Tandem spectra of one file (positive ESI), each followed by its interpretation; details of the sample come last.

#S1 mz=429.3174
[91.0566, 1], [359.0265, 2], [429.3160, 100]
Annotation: Composition C22H46NaO6+; not identified further. This ion alone may not settle the call. It comes off at 657 s.

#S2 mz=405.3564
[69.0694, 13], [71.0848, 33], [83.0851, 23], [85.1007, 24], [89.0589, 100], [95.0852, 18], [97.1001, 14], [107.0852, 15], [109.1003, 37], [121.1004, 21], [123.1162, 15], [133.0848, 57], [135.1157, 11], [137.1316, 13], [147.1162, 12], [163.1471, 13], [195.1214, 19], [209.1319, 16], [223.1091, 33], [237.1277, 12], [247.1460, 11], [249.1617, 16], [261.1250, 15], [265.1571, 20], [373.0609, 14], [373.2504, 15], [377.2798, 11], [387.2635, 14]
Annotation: [M+H]+ of C23H48O5; a weak lead is 2-[2-[2-(2-pentadecoxyethoxy)ethoxy]ethoxy]ethanol, CCCCCCCCCCCCCCCOCCOCCOCCOCCO or something close to it. Class: Organooxygen compounds. This scan alone may not settle the call. It comes off at 658 s.
Candidates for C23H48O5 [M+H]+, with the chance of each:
- 0.62 2-[2-[2-(2-pentadecoxyethoxy)ethoxy]ethoxy]ethanol, CCCCCCCCCCCCCCCOCCOCCOCCOCCO
- 0.38 not listed
Peak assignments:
- m/z 195.1214 C8H19O5+
- m/z 163.1471 C12H19+
- m/z 147.1162 C11H15+
- m/z 137.1316 C10H17+
- m/z 135.1157 C10H15+
- m/z 123.1162 C9H15+
- m/z 121.1004 C9H13+
- m/z 109.1003 C8H13+
- m/z 107.0852 C8H11+
- m/z 97.1001 C7H13+
- m/z 95.0852 C7H11+
- m/z 85.1007 C6H13+
- m/z 83.0851 C6H11+
- m/z 71.0848 C5H11+
- m/z 69.0694 C5H9+

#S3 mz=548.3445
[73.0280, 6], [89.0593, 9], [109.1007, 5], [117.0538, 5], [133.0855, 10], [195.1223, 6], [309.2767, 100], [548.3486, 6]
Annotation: Fragments with one fitting formula: 133.0855 C6H13O3+, 117.0538 C5H9O3+, 89.0593 C4H9O2+, 73.0280 C3H5O2+. It comes off at 662 s.

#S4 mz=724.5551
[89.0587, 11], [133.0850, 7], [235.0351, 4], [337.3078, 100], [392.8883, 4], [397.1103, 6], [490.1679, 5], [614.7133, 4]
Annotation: Fragments with one fitting formula: 133.0850 C6H13O3+, 89.0587 C4H9O2+. Candidate ion formulas, none certain: C38H78NO11+ (score 0.24, explains 60%). It comes off at 673 s.

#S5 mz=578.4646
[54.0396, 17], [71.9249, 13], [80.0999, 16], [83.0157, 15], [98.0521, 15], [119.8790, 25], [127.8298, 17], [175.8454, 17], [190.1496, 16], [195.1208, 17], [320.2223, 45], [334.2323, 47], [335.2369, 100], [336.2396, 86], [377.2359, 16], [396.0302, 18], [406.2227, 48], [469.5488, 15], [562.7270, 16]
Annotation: Composition C33H63NNaO5+; not identified further. The selected precursor is its M+2 isotope peak. It comes off at 793 s.

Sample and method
Source given for the study: environmental samples
Acquired on: LTQ Orbitrap Elite
Study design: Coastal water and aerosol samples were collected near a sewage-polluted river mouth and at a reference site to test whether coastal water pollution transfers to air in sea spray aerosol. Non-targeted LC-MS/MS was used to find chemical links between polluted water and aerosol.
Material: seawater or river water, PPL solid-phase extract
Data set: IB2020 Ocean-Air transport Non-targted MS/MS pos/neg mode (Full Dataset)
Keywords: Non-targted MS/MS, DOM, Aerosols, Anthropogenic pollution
